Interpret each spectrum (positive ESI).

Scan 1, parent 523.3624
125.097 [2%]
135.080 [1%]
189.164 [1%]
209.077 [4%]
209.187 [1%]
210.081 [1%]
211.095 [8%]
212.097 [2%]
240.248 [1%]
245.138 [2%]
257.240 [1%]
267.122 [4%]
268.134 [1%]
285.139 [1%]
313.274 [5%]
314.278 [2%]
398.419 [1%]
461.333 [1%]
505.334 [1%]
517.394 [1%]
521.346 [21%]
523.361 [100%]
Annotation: The ion is C28H52NaO7+. Observed at 437 s.

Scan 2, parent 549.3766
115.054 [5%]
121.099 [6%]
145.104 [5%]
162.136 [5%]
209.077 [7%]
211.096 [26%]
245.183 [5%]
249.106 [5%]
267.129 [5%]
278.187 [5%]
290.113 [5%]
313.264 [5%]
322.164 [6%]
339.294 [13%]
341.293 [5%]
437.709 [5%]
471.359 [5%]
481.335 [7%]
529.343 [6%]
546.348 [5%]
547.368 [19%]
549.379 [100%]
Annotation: Low-mass fragments fit 115.054 C9H7+. Observed at 439 s.

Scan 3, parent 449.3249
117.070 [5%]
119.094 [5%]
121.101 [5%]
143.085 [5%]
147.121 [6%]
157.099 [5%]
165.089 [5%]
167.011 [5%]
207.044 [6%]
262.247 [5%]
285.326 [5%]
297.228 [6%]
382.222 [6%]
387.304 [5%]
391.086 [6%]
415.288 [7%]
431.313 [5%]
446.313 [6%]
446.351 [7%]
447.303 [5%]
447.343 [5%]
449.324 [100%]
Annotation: Tentative composition C27H45O5+. Observed at 444 s.

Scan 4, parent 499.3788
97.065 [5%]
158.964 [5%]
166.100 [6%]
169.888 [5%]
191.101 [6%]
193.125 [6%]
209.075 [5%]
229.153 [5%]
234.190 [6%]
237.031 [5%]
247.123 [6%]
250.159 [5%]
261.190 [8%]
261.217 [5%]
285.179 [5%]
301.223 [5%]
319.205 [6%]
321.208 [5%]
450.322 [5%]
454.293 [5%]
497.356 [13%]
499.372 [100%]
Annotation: Tentative composition C30H52NaO4+. A better scan would help confirm this. Observed at 452 s.

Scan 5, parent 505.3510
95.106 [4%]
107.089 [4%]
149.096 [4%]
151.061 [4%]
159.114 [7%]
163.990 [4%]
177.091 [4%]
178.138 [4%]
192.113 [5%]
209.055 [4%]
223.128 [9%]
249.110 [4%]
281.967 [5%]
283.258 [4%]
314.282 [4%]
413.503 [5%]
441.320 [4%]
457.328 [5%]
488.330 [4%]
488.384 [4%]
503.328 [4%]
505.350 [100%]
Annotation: Tentative composition C30H49O6+. A better scan would help confirm this. Observed at 453 s.

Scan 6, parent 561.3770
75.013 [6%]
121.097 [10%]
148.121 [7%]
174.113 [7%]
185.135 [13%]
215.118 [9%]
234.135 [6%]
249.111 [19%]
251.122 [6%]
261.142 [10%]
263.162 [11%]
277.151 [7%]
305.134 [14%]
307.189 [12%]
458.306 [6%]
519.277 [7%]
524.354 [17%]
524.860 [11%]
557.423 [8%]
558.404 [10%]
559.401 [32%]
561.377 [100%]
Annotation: Low-mass fragments fit 174.113 C8H16NO3+, 121.097 C4H13N2O2+. Observed at 456 s.

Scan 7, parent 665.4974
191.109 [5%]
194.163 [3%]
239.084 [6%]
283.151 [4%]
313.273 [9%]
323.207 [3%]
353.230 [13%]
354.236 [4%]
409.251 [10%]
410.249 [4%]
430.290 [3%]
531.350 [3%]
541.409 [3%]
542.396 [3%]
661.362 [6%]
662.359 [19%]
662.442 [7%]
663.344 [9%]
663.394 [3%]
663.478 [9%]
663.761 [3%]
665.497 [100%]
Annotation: Unknown. Observed at 456 s.

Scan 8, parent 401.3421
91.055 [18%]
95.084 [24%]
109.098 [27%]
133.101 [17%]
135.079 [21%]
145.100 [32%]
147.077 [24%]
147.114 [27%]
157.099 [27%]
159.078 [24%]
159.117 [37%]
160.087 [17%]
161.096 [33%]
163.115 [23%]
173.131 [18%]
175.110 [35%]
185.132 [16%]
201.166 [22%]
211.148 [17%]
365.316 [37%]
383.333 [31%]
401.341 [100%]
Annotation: The ion is C27H45O2+. A better scan would help confirm this. Observed at 461 s.

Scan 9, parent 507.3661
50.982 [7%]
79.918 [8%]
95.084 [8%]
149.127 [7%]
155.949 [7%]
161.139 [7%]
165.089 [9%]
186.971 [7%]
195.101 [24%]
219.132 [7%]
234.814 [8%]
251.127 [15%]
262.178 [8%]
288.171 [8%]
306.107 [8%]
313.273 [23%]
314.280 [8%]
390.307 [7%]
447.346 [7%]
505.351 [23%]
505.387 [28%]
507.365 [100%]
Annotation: Losses from the precursor: C2H4O2 to 447.346. Low-mass fragments fit 161.139 C6H17N4O+. Observed at 461 s.

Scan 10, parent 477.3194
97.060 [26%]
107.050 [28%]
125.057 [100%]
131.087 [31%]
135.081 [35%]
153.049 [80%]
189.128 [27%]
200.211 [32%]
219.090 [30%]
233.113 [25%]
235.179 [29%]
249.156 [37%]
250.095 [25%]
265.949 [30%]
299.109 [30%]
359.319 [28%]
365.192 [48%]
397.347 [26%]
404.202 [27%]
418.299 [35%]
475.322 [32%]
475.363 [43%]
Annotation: Tentative composition C28H45O6+. A better scan would help confirm this. Much of the strong signal is not assigned to this ion. Observed at 465 s.

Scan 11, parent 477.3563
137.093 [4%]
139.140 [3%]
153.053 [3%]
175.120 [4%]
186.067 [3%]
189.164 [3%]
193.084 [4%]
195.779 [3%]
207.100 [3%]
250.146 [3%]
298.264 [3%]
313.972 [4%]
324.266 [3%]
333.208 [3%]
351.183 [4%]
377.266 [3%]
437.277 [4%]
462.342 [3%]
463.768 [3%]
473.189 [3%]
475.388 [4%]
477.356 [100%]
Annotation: Tentative composition C29H49O5+. A better scan would help confirm this. Observed at 471 s.

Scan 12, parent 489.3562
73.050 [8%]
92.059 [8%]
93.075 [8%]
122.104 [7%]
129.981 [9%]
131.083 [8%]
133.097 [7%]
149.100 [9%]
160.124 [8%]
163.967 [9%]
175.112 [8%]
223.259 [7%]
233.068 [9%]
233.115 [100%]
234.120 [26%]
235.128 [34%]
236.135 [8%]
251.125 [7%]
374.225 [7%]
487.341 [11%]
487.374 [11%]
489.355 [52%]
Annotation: Tentative composition C30H49O5+. Observed at 472 s.

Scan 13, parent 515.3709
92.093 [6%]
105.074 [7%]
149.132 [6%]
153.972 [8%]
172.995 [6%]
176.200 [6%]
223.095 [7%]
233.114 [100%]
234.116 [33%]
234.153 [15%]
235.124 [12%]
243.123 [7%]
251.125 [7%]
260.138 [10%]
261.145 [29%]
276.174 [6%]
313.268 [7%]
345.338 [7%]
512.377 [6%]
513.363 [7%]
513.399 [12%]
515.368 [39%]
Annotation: Low-mass fragments fit 149.132 C11H17+. Observed at 472 s.

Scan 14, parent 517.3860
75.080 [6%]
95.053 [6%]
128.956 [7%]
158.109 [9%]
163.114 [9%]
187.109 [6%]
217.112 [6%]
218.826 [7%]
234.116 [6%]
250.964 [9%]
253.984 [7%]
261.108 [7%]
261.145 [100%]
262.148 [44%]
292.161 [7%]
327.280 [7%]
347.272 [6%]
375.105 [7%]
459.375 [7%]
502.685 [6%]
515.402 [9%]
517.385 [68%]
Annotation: Likely formula C30H54O5 ([M+Na]+, ion C30H54NaO5+). A better scan would help confirm this. Estimated probability 0.92. Observed at 476 s.

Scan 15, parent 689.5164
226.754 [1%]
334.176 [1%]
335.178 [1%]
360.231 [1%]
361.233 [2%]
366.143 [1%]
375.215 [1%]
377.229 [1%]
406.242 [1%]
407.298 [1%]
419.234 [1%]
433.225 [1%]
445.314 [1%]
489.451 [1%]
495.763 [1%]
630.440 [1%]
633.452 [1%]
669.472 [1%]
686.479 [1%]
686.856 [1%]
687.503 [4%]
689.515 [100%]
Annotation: Losses from the precursor: C4H8 to 633.452, C3H9N to 630.440. Observed at 478 s.

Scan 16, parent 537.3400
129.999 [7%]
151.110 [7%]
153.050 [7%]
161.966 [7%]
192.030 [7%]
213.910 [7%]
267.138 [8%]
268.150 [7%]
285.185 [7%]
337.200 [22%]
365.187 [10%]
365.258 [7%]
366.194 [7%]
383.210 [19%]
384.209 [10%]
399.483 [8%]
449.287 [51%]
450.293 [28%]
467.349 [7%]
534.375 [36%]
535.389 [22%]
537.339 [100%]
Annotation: Tentatively Butyryl trihexyl citrate, CCCCCCOC(=O)CC(CC(=O)OCCCCCC)(OC(=O)CCC)C(=O)OCCCCCC (C28H50O8, [M+Na]+). Observed at 483 s.

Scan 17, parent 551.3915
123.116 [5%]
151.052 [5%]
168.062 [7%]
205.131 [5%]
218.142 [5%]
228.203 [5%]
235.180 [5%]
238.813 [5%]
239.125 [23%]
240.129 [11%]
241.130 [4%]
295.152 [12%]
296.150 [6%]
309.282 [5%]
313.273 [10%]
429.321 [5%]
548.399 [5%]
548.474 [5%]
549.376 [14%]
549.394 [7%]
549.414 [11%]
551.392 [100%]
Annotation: Low-mass fragments fit 123.116 C9H15+. Observed at 483 s.

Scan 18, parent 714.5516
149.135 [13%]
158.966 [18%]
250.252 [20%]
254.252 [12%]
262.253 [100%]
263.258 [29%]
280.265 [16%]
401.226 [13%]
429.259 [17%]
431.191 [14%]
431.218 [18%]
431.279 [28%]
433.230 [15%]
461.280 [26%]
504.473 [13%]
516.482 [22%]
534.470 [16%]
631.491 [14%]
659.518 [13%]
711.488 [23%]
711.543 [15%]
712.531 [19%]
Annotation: Tentative composition C40H76NO9+. Observed at 487 s.

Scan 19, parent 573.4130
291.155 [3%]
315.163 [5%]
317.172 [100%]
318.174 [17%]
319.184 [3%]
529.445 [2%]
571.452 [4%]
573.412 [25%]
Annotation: Likely formula C33H58O6 ([M+Na]+, ion C33H58NaO6+). Estimated probability 0.88. Observed at 489 s.

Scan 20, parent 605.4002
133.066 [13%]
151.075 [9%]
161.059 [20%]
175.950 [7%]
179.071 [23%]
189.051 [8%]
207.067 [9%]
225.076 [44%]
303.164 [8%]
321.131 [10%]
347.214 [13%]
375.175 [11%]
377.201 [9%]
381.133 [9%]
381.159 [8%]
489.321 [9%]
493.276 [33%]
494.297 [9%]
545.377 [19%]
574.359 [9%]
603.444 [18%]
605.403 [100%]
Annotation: Losses from the precursor: CH5N to 574.359, C2H4O2 to 545.377. Observed at 493 s.

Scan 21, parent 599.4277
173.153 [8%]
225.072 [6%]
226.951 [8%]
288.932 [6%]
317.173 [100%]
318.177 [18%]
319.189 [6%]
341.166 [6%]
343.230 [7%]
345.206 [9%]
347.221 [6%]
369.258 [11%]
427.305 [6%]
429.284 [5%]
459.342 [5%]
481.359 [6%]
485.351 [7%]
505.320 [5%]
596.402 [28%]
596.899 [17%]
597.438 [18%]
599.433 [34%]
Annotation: Tentative composition C35H60NaO6+. A better scan would help confirm this. Estimated probability 0.80. Observed at 493 s.

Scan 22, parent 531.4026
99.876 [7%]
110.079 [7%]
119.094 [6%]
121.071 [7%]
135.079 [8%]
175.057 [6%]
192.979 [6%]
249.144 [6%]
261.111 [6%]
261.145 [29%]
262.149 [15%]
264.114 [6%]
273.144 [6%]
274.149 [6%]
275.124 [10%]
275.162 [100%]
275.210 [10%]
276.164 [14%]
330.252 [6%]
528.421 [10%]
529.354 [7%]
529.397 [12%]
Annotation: Tentative composition C33H55O5+. A better scan would help confirm this. Observed at 493 s.

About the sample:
Study organism: Homo sapiens
Acquired on: maXis
Study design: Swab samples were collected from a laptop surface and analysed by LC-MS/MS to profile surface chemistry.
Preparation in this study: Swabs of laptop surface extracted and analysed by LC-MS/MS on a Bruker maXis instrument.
Material: laptop surface swab
Setting: laptop surface
Dataset: laptop v3
